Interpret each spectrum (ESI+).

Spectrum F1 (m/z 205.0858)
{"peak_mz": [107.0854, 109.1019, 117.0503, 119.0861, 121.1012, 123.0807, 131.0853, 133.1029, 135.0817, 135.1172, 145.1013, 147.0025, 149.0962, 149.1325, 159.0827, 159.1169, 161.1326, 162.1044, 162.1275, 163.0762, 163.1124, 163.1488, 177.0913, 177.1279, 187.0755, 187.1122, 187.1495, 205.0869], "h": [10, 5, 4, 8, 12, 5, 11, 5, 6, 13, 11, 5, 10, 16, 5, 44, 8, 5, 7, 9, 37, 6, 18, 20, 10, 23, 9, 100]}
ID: Tentative composition C12H13O3+. This scan alone may not settle the call. Retention 612 s.

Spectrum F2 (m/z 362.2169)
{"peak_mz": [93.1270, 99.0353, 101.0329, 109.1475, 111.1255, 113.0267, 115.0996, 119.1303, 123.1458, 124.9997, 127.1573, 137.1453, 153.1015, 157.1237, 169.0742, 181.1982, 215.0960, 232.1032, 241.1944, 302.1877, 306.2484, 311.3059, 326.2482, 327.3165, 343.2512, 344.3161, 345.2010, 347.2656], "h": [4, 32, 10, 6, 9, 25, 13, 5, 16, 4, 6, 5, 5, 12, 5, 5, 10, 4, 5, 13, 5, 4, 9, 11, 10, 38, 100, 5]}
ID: Ion formula C17H32NO7+; adduct and structure open. This scan alone may not settle the call. Some main peaks are unassigned, so the spectrum may be mixed. Retention 624 s.

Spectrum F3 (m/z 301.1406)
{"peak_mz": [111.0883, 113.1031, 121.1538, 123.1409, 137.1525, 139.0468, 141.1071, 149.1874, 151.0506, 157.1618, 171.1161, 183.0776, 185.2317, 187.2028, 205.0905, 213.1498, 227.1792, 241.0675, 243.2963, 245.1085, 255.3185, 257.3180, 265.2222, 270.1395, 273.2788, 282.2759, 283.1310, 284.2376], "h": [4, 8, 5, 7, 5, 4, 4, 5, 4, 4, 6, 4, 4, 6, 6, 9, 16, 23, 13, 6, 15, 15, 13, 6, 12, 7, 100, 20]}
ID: Tentative composition C16H22NaO4+. Retention 611 s.

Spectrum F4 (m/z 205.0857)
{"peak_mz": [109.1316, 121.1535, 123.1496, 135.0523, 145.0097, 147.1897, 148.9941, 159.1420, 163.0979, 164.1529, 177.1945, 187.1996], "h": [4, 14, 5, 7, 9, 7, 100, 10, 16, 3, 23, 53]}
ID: Tentative composition C12H13O3+. This scan alone may not settle the call. Some main peaks are unassigned, so the spectrum may be mixed. Retention 627 s.

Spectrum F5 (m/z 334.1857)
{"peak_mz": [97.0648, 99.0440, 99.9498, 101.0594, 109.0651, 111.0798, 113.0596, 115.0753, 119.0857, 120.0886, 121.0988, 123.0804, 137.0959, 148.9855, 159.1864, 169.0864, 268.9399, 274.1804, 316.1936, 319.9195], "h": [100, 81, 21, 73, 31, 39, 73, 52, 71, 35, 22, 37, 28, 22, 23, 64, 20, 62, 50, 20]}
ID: C15H28NO7+; most likely C15H24O7 as [M+NH4]+. No structure assigned. This scan alone may not settle the call. Retention 613 s.
Annotated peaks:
  m/z 97.0648 C6H9O+
  m/z 99.0440 C5H7O2+
  m/z 101.0594 C5H9O2+
  m/z 109.0651 C7H9O+
  m/z 111.0798 C7H11O+
  m/z 113.0596 C6H9O2+
  m/z 115.0753 C6H11O2+
  m/z 119.0857 C9H11+
  m/z 123.0804 C8H11O+
  m/z 137.0959 C9H13O+
  m/z 169.0864 C9H13O3+

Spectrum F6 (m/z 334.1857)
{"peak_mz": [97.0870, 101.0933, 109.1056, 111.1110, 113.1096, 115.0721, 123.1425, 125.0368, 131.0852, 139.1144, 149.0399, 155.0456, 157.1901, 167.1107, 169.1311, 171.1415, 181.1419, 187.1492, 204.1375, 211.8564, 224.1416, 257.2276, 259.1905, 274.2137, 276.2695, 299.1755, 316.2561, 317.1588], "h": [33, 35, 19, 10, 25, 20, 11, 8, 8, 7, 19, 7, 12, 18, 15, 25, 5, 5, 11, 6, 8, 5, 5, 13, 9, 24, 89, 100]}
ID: Ion formula C15H28NO7+; adduct and structure open. This scan alone may not settle the call. Some main peaks are unassigned, so the spectrum may be mixed. Retention 614 s.

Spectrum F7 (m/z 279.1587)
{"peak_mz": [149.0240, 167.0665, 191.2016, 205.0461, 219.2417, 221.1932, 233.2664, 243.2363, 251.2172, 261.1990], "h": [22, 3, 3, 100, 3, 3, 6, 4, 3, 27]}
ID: Ion formula C16H23O4+; adduct and structure open. This scan alone may not settle the call. Some main peaks are unassigned, so the spectrum may be mixed. Retention 636 s.

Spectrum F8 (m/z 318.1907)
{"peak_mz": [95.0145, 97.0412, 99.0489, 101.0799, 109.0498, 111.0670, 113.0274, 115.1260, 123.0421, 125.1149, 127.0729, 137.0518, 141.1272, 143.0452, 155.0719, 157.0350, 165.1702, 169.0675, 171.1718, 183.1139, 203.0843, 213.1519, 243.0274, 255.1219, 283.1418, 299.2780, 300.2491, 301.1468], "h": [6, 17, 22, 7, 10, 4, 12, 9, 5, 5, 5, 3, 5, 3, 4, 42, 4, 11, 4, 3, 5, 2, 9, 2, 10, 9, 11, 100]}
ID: Ion formula C15H28NO6+; adduct and structure open. This scan alone may not settle the call. Some main peaks are unassigned, so the spectrum may be mixed. Retention 605 s.

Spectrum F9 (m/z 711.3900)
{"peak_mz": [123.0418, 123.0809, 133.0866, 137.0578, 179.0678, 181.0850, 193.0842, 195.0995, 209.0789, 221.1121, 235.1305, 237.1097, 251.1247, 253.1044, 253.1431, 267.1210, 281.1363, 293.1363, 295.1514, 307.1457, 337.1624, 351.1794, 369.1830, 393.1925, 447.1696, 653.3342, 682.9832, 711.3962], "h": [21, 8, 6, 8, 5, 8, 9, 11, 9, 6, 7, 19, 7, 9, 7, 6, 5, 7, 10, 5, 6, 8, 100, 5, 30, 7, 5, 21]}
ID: Low-mass fragments fit 133.0866 C6H13O3+, 123.0809 C8H11O+. Retention 606 s.

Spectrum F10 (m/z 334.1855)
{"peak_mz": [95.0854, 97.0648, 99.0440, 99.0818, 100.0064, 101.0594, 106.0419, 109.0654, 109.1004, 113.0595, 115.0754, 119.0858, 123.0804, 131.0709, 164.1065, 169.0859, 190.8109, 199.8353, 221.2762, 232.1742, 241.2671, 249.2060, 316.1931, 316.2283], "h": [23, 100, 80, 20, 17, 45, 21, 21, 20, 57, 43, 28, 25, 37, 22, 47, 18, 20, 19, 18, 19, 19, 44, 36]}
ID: Ion formula C15H28NO7+; adduct and structure open. This scan alone may not settle the call. Retention 625 s.
Annotated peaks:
  m/z 95.0854 C7H11+
  m/z 97.0648 C6H9O+
  m/z 99.0440 C5H7O2+
  m/z 101.0594 C5H9O2+
  m/z 106.0419 C7H6O+•
  m/z 109.0654 C7H9O+
  m/z 109.1004 C8H13+
  m/z 113.0595 C6H9O2+
  m/z 115.0754 C6H11O2+
  m/z 119.0858 C9H11+
  m/z 123.0804 C8H11O+
  m/z 131.0709 C6H11O3+
  m/z 164.1065 C10H14NO+
  m/z 169.0859 C9H13O3+

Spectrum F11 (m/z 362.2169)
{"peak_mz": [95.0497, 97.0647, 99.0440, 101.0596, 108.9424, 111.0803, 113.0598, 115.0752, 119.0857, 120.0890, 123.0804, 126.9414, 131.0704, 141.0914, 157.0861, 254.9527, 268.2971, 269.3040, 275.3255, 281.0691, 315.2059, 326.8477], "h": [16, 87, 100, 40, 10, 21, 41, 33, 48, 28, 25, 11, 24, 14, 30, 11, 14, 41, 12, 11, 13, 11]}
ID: C17H32NO7+; most likely C17H28O7 as [M+NH4]+. No structure assigned. Retention 624 s.
Annotated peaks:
  m/z 95.0497 C6H7O+
  m/z 97.0647 C6H9O+
  m/z 99.0440 C5H7O2+
  m/z 101.0596 C5H9O2+
  m/z 111.0803 C7H11O+
  m/z 113.0598 C6H9O2+
  m/z 115.0752 C6H11O2+
  m/z 119.0857 C9H11+
  m/z 123.0804 C8H11O+
  m/z 131.0704 C6H11O3+
  m/z 141.0914 C8H13O2+
  m/z 157.0861 C8H13O3+

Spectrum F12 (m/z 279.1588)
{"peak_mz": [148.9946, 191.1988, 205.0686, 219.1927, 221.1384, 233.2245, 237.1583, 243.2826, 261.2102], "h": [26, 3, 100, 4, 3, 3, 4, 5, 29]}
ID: Ion formula C16H23O4+; adduct and structure open. This scan alone may not settle the call. Some main peaks are unassigned, so the spectrum may be mixed. Retention 609 s.

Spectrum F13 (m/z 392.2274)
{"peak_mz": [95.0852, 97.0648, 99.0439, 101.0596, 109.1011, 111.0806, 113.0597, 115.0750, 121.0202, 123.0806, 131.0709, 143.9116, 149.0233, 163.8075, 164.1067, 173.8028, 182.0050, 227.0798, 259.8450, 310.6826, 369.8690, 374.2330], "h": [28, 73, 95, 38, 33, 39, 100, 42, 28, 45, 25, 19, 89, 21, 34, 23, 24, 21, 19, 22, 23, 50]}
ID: Low-mass fragments fit 131.0709 C6H11O3+, 123.0806 C8H11O+, 113.0597 C6H9O2+, 111.0806 C7H11O+, 109.1011 C8H13+, 101.0596 C5H9O2+, 99.0439 C5H7O2+, 97.0648 C6H9O+, 95.0852 C7H11+. Retention 621 s.

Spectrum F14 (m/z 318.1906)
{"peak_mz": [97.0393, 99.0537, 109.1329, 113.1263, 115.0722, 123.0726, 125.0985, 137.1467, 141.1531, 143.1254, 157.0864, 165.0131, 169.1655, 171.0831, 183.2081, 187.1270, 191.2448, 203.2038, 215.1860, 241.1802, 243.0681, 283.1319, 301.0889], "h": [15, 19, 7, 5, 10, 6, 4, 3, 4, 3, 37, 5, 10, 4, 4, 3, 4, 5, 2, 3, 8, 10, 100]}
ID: Ion formula C15H28NO6+; adduct and structure open. This scan alone may not settle the call. Some main peaks are unassigned, so the spectrum may be mixed. Retention 628 s.

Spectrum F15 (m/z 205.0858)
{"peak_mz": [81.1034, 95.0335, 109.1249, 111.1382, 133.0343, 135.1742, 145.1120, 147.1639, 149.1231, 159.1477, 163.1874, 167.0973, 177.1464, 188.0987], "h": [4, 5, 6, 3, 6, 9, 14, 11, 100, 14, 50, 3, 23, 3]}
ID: Tentative composition C12H13O3+. This scan alone may not settle the call. Some main peaks are unassigned, so the spectrum may be mixed. Retention 613 s.

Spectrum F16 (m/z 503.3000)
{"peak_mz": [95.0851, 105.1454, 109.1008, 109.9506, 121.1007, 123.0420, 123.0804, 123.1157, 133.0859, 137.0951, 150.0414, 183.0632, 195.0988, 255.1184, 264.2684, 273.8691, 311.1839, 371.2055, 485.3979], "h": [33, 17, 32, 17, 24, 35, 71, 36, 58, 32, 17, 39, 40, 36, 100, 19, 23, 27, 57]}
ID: Tentative composition C29H43O7+. Retention 618 s.

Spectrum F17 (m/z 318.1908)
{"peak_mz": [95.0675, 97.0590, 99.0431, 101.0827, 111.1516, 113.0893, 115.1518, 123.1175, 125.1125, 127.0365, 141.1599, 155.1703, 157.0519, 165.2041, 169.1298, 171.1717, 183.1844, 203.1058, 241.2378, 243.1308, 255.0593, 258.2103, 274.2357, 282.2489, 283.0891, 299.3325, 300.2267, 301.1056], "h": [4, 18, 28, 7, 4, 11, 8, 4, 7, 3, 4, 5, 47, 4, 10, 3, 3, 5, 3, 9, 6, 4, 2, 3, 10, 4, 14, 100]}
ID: Ion formula C15H28NO6+; adduct and structure open. This scan alone may not settle the call. Some main peaks are unassigned, so the spectrum may be mixed. Retention 615 s.

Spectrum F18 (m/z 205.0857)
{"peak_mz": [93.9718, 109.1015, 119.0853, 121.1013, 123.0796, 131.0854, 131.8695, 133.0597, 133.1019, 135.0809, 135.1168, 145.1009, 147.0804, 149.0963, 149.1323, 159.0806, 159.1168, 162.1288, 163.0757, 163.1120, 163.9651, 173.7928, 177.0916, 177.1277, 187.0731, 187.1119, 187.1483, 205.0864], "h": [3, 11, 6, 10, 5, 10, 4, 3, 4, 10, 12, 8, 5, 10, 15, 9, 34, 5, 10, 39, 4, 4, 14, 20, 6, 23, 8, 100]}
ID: Tentative composition C12H13O3+. This scan alone may not settle the call. Retention 626 s.

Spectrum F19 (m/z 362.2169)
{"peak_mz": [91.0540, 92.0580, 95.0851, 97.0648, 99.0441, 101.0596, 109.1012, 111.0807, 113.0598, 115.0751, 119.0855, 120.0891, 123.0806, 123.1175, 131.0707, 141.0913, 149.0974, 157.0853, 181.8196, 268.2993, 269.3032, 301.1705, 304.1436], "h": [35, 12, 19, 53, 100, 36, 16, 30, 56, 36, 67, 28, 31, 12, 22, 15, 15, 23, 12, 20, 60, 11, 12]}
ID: C17H32NO7+; most likely C17H28O7 as [M+NH4]+. No structure assigned. Retention 610 s.
Annotated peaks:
  m/z 91.0540 C7H7+
  m/z 95.0851 C7H11+
  m/z 97.0648 C6H9O+
  m/z 99.0441 C5H7O2+
  m/z 101.0596 C5H9O2+
  m/z 109.1012 C8H13+
  m/z 111.0807 C7H11O+
  m/z 113.0598 C6H9O2+
  m/z 115.0751 C6H11O2+
  m/z 119.0855 C9H11+
  m/z 123.0806 C8H11O+
  m/z 123.1175 C9H15+
  m/z 131.0707 C6H11O3+
  m/z 141.0913 C8H13O2+
  m/z 157.0853 C8H13O3+

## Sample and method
Sample origin: Homo sapiens
Mass spectrometer: LTQ Orbitrap Velos
Extract: chloroform/methanol lipid phase (MPLEx)
Treatment: Ebola virus infection
Time: 72 h
Method: lipidomics LC-MS/MS positive mode, LTQ Orbitrap Velos
Material: hepatocarcinoma cell line cells
Project: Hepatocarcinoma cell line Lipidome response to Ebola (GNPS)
